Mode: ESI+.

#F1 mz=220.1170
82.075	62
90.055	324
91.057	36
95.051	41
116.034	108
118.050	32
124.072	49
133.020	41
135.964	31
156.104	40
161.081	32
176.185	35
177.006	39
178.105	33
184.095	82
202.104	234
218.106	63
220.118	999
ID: Composition C9H18NO5+; not identified further. A better scan would help confirm this. RT = 48 s

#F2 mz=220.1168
85.064	20	C5H9O+
86.097	26	C5H12N+
90.055	310	C3H8NO2+
103.072	80
107.051	24
116.034	42	C4H6NO3+
123.023	23
124.076	127	C7H10NO+ loss of C2H8O4
142.084	38	C7H12NO2+ loss of C2H6O3
162.989	20
173.132	19
175.085	27
179.792	27
184.097	95	C9H14NO3+ loss of 2 H2O
202.105	250	C9H16NO4+ loss of H2O
207.054	38
218.105	35
220.118	999	C9H18NO5+ (precursor)
ID: Likely pantothenic acid, CC(C)(CO)C(O)C(=O)NCCC(=O)O (C9H17NO5, [M+H]+). Class: Organooxygen compounds. (p = 0.90). RT = 48 s.
Ranked candidates for C9H17NO5 [M+H]+: 0.90 pantothenic acid, CC(C)(CO)C(O)C(=O)NCCC(=O)O; 0.10 something else

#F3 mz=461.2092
121.098	47
168.092	66
217.101	95	C17H13+
217.982	66
221.096	76	C16H13O+
241.072	54
242.099	999
243.103	120
274.950	66
276.085	49
326.980	61
327.865	93
334.073	86	C10H17NNaO10+
340.860	49
350.001	66
440.517	64
444.240	59
459.235	49
ID: Best ion formula, uncertain: C18H34N2NaO10+. A better scan would help confirm this. (p = 0.87). RT = 51 s

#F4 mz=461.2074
118.064	54	C8H8N+
217.107	107	C10H17O5+
227.032	76	C13H7O4+
242.062	58
242.098	999	C9H17NNaO5+
243.102	136
262.047	89
267.067	51	C7H16NaO9+
268.044	76
277.054	47
294.039	54
317.112	67
398.277	130
400.235	56
424.147	49
439.139	45
459.160	49
459.201	47
ID: Best ion formula, uncertain: C18H34N2NaO10+. A better scan would help confirm this. (p = 0.55). RT = 52 s

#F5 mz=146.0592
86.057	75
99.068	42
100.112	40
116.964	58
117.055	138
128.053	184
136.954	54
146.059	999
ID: Composition C9H8NO+; not identified further. A better scan would help confirm this. RT = 54 s

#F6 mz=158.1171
78.995	58
86.060	117	C4H8NO+ loss of C4H8O
87.068	58
98.096	185	C6H12N+ loss of C2H4O2
112.109	70
117.979	43
125.002	101
128.944	62
140.105	158	C8H14NO+ loss of H2O
158.116	999	C8H16NO2+ (precursor)
ID: Ion C8H16NO2+, likely [M+H]+ of C8H15NO2; structure open. (p = 0.81). RT = 77 s

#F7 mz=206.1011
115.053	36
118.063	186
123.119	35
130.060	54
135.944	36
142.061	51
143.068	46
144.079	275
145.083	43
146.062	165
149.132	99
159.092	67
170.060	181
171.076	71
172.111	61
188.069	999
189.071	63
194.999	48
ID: Low-mass fragments fit 172.111 C12H14N+. Formula: undetermined. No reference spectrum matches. RT = 85 s

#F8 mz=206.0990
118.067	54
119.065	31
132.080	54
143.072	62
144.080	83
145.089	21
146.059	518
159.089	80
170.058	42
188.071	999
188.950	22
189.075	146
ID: Low-mass fragments fit 144.080 C10H10N+, 132.080 C9H10N+. Formula: undetermined. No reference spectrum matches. RT = 89 s

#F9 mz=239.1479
87.043	34
89.059	999	C4H9O2+
90.063	46
132.100	22
133.085	870	C6H13O3+
134.087	145
137.109	35
137.969	25
151.097	53
165.073	34
177.111	163	C8H17O4+ loss of C2H6O2
178.105	27
193.135	27
195.119	95
219.074	30
221.135	40
233.072	22
239.148	785	C10H23O6+ (precursor)
ID: Likely pentaethylene glycol, OCCOCCOCCOCCOCCO (C10H22O6, [M+H]+). Class: Organooxygen compounds. A better scan would help confirm this. (p = 0.86). RT = 105 s.
Ranked candidates for C10H22O6 [M+H]+: 0.86 pentaethylene glycol, OCCOCCOCCOCCOCCO; 0.14 something else

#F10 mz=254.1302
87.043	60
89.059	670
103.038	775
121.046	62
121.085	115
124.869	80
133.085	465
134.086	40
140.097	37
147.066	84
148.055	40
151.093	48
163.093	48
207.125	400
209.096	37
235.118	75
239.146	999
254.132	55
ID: Formula: undetermined. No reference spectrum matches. RT = 107 s

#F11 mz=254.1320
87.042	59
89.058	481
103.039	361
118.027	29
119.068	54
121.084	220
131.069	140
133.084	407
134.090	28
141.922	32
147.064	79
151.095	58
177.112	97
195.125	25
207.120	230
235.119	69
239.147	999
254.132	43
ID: Low-mass fragments fit 121.084 C5H13O3+, 119.068 C5H11O3+, 103.039 C4H7O3+, 89.058 C4H9O2+. Formula: undetermined. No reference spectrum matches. RT = 107 s

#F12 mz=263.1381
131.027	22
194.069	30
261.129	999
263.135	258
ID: Best ion formula, uncertain: C12H20N2NaO3+. This ion alone may not settle the call. RT = 107 s

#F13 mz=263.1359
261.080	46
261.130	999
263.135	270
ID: Best ion formula, uncertain: C12H20N2NaO3+. This ion alone may not settle the call. RT = 108 s

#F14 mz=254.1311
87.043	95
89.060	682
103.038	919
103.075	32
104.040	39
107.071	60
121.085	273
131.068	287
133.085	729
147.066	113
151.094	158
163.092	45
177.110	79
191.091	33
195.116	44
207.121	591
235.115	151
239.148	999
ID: Formula: undetermined. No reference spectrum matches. RT = 109 s

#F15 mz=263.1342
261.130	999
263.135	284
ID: Best ion formula, uncertain: C12H20N2NaO3+. This ion alone may not settle the call. RT = 110 s

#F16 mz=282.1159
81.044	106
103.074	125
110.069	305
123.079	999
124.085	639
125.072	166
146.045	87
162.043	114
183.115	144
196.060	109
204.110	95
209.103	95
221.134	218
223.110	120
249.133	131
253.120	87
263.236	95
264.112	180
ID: Formula: undetermined. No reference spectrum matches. RT = 111 s

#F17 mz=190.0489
116.047	171
125.965	76
130.060	49
144.040	176
148.122	47
162.055	661	C9H8NO2+ loss of CO
167.943	61
167.975	132
190.049	999	C10H8NO3+ (precursor)
ID: Ion C10H8NO3+, likely [M+H]+ of C10H7NO3; structure open. A better scan would help confirm this. (p = 0.93). RT = 111 s.
Ranked candidates for C10H7NO3 [M+H]+: 0.45 Kynurenic acid, O=C(O)c1cc(=O)c2ccccc2[nH]1; 0.06 8-hydroxy-2-quinolinecarboxylic acid, O=C(O)c1ccc2cccc(O)c2n1; 0.49 something else

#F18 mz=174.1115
85.065	180	C5H9O+ loss of C3H7NO2
90.053	999	C3H8NO2+ loss of C5H8O
102.091	114	C5H12NO+ loss of C3H4O2
106.989	63
115.095	72
128.042	38
133.925	36
138.088	76
146.056	68
150.014	144
150.060	42
156.079	74
156.104	475
156.972	63
174.110	813	C8H16NO3+ (precursor)
ID: Ion C8H16NO3+, likely [M+H]+ of C8H15NO3; structure open. A better scan would help confirm this. (p = 0.90). RT = 112 s

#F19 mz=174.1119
85.064	413	C5H9O+ loss of C3H7NO2
90.053	999	C3H8NO2+ loss of C5H8O
99.004	63
102.088	34
123.020	34
128.056	65
129.005	78
130.068	33
131.928	42
132.959	51
133.031	62
149.937	33
150.015	67
155.070	40
156.101	778	C8H14NO2+ loss of H2O
157.087	58
162.005	74
174.113	671	C8H16NO3+ (precursor)
ID: Ion C8H16NO3+, likely [M+H]+ of C8H15NO3; structure open. A better scan would help confirm this. (p = 0.91). RT = 113 s

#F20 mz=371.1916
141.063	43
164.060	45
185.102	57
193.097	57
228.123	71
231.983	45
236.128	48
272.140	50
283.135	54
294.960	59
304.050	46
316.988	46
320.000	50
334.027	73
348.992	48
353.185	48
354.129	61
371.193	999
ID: Best ion formula, uncertain: C16H27N4O6+. This ion alone may not settle the call. RT = 117 s

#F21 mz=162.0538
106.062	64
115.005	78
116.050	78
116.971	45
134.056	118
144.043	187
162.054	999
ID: Composition C9H8NO2+; not identified further. A better scan would help confirm this. RT = 124 s

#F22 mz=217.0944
101.059	72	C5H9O2+
111.910	63
115.055	48	C9H7+
124.986	46
133.053	53
144.016	63
144.079	999	C10H10N+ loss of H4NNaO2
145.060	55
145.084	34
156.100	44
170.027	105
171.089	50	C9H12N2Na+ loss of CH2O2
179.021	82
195.019	42
198.088	48
ID: Best ion formula, uncertain: C10H14N2NaO2+. A better scan would help confirm this. (p = 0.74). RT = 124 s

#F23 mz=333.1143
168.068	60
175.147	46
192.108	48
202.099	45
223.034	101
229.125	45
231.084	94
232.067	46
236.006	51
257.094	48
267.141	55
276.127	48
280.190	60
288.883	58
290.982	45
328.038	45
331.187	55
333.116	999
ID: Best ion formula, uncertain: C12H22NaO9+. A better scan would help confirm this. RT = 127 s

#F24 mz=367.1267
132.067	43
163.026	61
175.031	45
183.047	40
189.044	113
191.002	47
194.119	65
201.060	39
205.059	61
207.054	136	C10H8FN2O2+
251.081	291
277.096	265	C14H14FN2O3+ loss of C4H4F2
278.182	40
321.121	999	C17H16F3N2O+ loss of CH2O2
322.119	147
331.127	44
350.117	43
365.155	113
ID: Ion C18H18F3N2O3+, likely [M+H]+ of C18H17F3N2O3; structure open. A better scan would help confirm this. (p = 0.80). RT = 128 s.
Ranked candidates for C18H17F3N2O3 [M+H]+: 0.25 Ridogrel, O=C(O)CCCCON=C(c1cccnc1)c1cccc(C(F)(F)F)c1; 0.75 something else

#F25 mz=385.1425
127.075	82	C7H11O2+
181.085	318	C10H13O3+
189.052	80	C11H9O3+
194.041	235
196.057	195
205.081	80	C7H13N2O5+
206.082	84
225.058	284	C11H13O3S+
237.054	999
239.075	120
264.118	89
295.083	93
314.104	193	C14H20NO5S+ loss of C3H5NO
321.135	91
326.105	118	C15H20NO5S+ loss of C2H5NO
327.110	91
383.150	129
385.142	477	C17H25N2O6S+ (precursor)
ID: Best ion formula, uncertain: C17H25N2O6S+. A better scan would help confirm this. (p = 0.71). RT = 128 s

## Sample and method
Sample origin: Homo sapiens
Instrument: maXis impact HD
Preparation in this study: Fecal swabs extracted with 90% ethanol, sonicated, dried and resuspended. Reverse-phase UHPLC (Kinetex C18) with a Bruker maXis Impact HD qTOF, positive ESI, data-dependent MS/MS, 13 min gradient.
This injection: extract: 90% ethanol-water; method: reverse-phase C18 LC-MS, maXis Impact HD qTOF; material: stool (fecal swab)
Title: American Gut Phase 1 - Metabolomics
Accession: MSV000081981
